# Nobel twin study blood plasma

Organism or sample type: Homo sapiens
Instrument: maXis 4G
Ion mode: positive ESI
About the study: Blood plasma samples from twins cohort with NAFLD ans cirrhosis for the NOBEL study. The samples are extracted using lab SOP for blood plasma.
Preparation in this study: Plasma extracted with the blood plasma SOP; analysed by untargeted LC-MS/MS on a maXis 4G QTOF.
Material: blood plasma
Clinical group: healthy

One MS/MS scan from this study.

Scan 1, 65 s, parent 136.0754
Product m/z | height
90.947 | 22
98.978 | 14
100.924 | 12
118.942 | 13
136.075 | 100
Tentative composition C8H10NO+. A better scan would help confirm this.
